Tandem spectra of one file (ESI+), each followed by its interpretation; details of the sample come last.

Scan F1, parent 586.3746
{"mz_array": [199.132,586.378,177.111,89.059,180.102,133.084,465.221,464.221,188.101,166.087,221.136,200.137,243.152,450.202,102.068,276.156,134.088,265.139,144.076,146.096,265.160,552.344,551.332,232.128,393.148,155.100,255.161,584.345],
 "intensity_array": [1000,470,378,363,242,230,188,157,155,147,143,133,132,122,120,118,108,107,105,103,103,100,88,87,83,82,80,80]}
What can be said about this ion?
Tentative composition C27H56NO12+. This scan alone may not settle the call. Estimated probability 0.68. Retention time: 4.1 min.
Fragment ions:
m/z 89.059 C4H9O2+
m/z 133.084 C6H13O3+
m/z 177.111 C8H17O4+
m/z 199.132 C11H19O3+
m/z 221.136 C10H21O5+
m/z 586.378 precursor

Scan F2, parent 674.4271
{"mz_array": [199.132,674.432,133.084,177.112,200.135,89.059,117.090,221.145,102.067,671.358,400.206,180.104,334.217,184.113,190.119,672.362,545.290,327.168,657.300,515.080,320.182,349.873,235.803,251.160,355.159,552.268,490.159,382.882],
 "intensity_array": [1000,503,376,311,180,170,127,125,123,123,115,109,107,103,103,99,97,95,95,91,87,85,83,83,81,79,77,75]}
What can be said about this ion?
Tentative composition C31H64NO14+. This scan alone may not settle the call. Estimated probability 0.69. Retention time: 4.2 min.
Fragment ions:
m/z 89.059 C4H9O2+
m/z 117.090 C6H13O2+
m/z 177.112 C8H17O4+
m/z 199.132 C11H19O3+
m/z 334.217 C23H28NO+
m/z 355.159 C14H27O10+
m/z 674.432 precursor

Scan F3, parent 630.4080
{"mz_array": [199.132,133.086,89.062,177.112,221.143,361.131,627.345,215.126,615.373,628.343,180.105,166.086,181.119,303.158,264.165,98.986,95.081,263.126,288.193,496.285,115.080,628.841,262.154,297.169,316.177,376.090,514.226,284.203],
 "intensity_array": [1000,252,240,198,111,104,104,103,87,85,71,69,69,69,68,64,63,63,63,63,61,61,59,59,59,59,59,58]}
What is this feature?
Likely formula C29H56O13 ([M+NH4]+, ion C29H60NO13+). This scan alone may not settle the call. Estimated probability 0.72. Retention time: 4.2 min.
Fragment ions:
m/z 133.086 C6H13O3+
m/z 166.086 C9H12NO2+
m/z 177.112 C8H17O4+
m/z 199.132 C11H19O3+
m/z 215.126 C11H19O4+
m/z 263.126 C15H19O4+
m/z 288.193 C18H26NO2+
m/z 297.169 C16H25O5+
m/z 303.158 C18H23O4+
m/z 361.131 C12H25O12+

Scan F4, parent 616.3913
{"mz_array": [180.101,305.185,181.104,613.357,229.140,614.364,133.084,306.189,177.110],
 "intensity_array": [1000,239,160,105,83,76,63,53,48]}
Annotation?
Tentative composition C28H58NO13+. This scan alone may not settle the call. Estimated probability 0.82. Retention time: 4.1 min.
Fragment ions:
m/z 133.084 C6H13O3+
m/z 177.110 C8H17O4+
m/z 180.101 C10H14NO2+

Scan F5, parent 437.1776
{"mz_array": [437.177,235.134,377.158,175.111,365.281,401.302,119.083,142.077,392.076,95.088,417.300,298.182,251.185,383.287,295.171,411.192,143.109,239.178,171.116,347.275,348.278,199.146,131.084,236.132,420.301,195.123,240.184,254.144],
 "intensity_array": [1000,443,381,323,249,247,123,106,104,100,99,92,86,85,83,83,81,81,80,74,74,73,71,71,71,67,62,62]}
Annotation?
Tentative composition C20H30NaO9+. Retention time: 4.3 min.

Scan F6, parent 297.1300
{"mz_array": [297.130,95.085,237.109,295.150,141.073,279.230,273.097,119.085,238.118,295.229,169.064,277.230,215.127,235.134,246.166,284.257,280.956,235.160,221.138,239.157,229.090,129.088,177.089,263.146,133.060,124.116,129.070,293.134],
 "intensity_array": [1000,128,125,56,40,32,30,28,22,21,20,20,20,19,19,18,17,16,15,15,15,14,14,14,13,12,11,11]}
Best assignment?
Tentative composition C13H22NaO6+. Estimated probability 0.83. Retention time: 4.3 min.
Fragment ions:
m/z 95.085 C7H11+
m/z 119.085 C9H11+
m/z 129.070 C10H9+
m/z 169.064 C12H9O+
m/z 177.089 C11H13O2+
m/z 215.127 C11H19O4+ (loss of C2H3NaO2)
m/z 221.138 C10H21O5+ (loss of C3HNaO)
m/z 237.109 C11H18NaO4+ (loss of C2H4O2)
m/z 297.130 precursor
Candidates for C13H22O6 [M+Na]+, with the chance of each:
4,7-diacetyloxyheptyl acetate, CC(=O)OCCCC(CCCOC(C)=O)OC(C)=O: 0.11
ethyl (2R,3S)-2,3-diacetyloxyheptanoate, CCCCC(OC(C)=O)C(OC(C)=O)C(=O)OCC: 0.06
not listed: 0.83

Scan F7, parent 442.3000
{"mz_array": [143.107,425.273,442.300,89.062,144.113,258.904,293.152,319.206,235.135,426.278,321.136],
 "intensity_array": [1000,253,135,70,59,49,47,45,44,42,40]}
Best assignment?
Likely CCCCCC(=O)OCCOCCOCCOCCOCCOCCOCCO (C20H40O9, [M+NH4]+). Estimated probability 0.70. Retention time: 4.2 min.
Fragment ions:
m/z 143.107 C8H15O2+ (piece *CCOC(=O)CCCCC)
m/z 425.273 C20H41O9+ (loss of NH3)
m/z 442.300 precursor
Candidates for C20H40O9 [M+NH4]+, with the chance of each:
CCCCCC(=O)OCCOCCOCCOCCOCCOCCOCCO: 0.70
not listed: 0.30

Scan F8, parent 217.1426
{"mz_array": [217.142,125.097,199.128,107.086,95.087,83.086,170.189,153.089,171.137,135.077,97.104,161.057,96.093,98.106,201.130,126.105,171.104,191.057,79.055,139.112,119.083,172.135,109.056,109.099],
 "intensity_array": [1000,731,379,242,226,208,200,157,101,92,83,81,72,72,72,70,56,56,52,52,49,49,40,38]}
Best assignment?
Likely formula C11H20O4 ([M+H]+, ion C11H21O4+). Estimated probability 0.70. Retention time: 4.3 min.
Fragment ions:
m/z 83.086 C6H11+
m/z 107.086 C8H11+
m/z 125.097 C8H13O+ (loss of C3H8O3)
m/z 171.137 C10H19O2+ (loss of CH2O2)
m/z 217.142 precursor
Candidates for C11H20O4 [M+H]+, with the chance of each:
azelaic acid monoethyl ester, CCOC(=O)CCCCCCCC(=O)O: 0.11
not listed: 0.89

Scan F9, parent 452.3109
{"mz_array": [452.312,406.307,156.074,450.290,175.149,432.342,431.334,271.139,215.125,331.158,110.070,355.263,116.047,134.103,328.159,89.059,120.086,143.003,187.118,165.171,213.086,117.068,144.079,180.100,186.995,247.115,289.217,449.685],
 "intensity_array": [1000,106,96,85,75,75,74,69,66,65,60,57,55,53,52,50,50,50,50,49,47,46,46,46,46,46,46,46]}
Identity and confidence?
Tentative composition C27H43NNaO3+. Another ion of the same compound would help confirm this. Retention time: 4.1 min.

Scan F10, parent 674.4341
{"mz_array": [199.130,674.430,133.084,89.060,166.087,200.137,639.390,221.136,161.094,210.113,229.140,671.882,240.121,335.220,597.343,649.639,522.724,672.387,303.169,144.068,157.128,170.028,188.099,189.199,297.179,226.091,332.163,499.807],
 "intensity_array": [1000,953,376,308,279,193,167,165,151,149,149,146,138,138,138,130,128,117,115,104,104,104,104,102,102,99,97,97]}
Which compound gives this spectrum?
Tentative composition C31H64NO14+. This scan alone may not settle the call. Some main peaks are unassigned, so the spectrum may be mixed. Retention time: 4.2 min.

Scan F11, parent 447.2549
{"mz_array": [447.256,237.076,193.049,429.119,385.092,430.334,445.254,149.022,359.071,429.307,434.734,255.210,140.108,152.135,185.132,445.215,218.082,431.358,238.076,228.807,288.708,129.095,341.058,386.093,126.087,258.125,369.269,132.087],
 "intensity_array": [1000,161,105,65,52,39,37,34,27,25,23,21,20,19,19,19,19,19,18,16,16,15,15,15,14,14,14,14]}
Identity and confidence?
Composition C20H40NaO9+; not identified further. Another ion of the same compound would help confirm this. Retention time: 4.2 min.

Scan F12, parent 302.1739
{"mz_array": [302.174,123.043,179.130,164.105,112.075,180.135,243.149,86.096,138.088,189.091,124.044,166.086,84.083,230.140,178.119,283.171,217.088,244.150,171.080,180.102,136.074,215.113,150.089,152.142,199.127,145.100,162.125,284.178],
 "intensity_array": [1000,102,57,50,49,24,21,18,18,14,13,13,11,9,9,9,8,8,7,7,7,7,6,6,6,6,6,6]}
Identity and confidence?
Likely formula C18H23NO3 ([M+H]+, ion C18H24NO3+). Estimated probability 0.90. Retention time: 4.3 min.
Fragment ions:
m/z 86.096 C5H12N+
m/z 112.075 C6H10NO+
m/z 123.043 C7H7O2+
m/z 145.100 C11H13+
m/z 152.142 C10H18N+
m/z 164.105 C10H14NO+
m/z 166.086 C9H12NO2+
m/z 171.080 C12H11O+
m/z 179.130 C11H17NO+•
m/z 180.102 C10H14NO2+
m/z 189.091 C12H13O2+
m/z 302.174 precursor
Candidates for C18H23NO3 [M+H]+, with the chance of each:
O=C(C=CC=CCCc1ccc(O)c(O)c1)N1CCCCC1 (in silico): 0.19
not listed: 0.81

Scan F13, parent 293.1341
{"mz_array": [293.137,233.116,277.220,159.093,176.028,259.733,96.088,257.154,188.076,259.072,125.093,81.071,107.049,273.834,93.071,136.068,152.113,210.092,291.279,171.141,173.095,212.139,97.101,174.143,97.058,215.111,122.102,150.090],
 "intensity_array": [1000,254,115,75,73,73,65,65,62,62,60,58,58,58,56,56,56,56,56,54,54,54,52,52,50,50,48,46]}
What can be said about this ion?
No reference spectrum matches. No confident formula. Low-mass fragments fit 97.101 C7H13+. Retention time: 4.2 min.

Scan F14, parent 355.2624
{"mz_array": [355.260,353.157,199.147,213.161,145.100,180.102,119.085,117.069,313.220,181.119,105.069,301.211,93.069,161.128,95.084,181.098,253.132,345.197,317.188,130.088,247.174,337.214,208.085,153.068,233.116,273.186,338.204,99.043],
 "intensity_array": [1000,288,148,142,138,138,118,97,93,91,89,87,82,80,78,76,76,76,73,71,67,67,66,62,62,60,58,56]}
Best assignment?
Tentative composition C24H35O2+. May be an in-source fragment. Retention time: 4.2 min.

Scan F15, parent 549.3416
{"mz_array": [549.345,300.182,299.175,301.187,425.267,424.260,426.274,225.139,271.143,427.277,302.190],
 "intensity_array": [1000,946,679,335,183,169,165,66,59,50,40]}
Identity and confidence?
Tentative composition C32H45N4O4+. This scan alone may not settle the call. Estimated probability 0.62. Retention time: 4.3 min.
Fragment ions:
m/z 225.139 C15H17N2+
m/z 271.143 C16H19N2O2+
m/z 299.175 C18H23N2O2+
m/z 300.182 C18H24N2O2+•
m/z 425.267 C27H37O4+
m/z 549.345 precursor

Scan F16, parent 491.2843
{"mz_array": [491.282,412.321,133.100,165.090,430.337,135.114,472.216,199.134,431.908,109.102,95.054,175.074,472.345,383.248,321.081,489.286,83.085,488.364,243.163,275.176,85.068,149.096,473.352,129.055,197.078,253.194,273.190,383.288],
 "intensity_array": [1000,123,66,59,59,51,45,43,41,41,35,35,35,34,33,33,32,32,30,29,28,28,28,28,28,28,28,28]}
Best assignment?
Tentative composition C22H44NaO10+. Another ion of the same compound would help confirm this. Retention time: 4.3 min.

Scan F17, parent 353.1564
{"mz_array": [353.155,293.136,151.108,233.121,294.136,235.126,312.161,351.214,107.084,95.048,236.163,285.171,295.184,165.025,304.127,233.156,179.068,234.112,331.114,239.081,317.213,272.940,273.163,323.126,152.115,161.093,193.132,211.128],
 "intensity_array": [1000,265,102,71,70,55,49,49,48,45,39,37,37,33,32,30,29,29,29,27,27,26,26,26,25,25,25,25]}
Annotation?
Tentative composition C16H26NaO7+. Retention time: 4.2 min.

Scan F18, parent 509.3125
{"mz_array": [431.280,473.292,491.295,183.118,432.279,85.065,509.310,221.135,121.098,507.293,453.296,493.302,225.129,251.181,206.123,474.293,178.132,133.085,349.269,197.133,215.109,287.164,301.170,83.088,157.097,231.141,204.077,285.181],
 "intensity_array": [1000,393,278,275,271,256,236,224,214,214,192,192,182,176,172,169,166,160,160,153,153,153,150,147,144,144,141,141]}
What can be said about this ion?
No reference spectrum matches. No confident formula. Neutral losses: 2 H2O to 473.292. Low-mass fragments fit 85.065 C5H9O+. Retention time: 4.2 min.

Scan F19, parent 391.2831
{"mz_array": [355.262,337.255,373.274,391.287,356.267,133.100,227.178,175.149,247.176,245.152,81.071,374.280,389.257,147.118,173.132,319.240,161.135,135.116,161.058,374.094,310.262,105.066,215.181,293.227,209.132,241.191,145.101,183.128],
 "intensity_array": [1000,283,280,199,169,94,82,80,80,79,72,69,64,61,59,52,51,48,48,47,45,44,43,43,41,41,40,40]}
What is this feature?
[M+H-H2O]+ of C24H40O5; probably cholic acid, CC(CCC(=O)O)C1CCC2C3C(O)CC4CC(O)CCC4(C)C3CC(O)C12C or a near isomer. Class: Steroids and steroid derivatives. Estimated probability 0.71. Retention time: 4.2 min.
Fragment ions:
m/z 133.100 C10H13+
m/z 135.116 C10H15+
m/z 145.101 C11H13+
m/z 161.058 C10H9O2+
m/z 173.132 C13H17+
m/z 209.132 C16H17+
m/z 227.178 C17H23+
m/z 245.152 C16H21O2+
m/z 319.240 C24H31+ (loss of H8O4)
m/z 355.262 C24H35O2+ (loss of 2 H2O)
m/z 373.274 C24H37O3+ (loss of H2O)
m/z 391.287 precursor
Candidates, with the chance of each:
cholic acid, CC(CCC(=O)O)C1CCC2C3C(O)CC4CC(O)CCC4(C)C3CC(O)C12C as [M+H-H2O]+: 0.34
CC(CCC(=O)O)C1CCC2C3CCC4CC(O)CCC4(C)C34OC4CC12C as [M+H]+: 0.04
3beta-Hydroxy-11-oxo-5beta-cholan-24-oic Acid, CC(CCC(=O)O)C1CCC2C3CCC4CC(O)CCC4(C)C3C(=O)CC12C as [M+H]+: 0.04
CC(CCC(=O)O)C1CCC2C3C(O)CC4CC(O)CCC4(C)C3C(O)CC12C as [M+H-H2O]+: 0.04
3alpha,12alpha,15alpha-Trihydroxy-5beta-cholan-24-oic Acid, CC(CCC(=O)O)C1CC(O)C2C3CCC4CC(O)CCC4(C)C3CC(O)C12C as [M+H-H2O]+: 0.04
not listed: 0.50

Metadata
Organism or sample type: Homo sapiens
Mass spectrometer: maXis
Study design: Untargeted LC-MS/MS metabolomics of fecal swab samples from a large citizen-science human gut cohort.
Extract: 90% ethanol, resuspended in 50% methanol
Clinical group: healthy
Material: feces
Data set: AmericanGut3K dataset
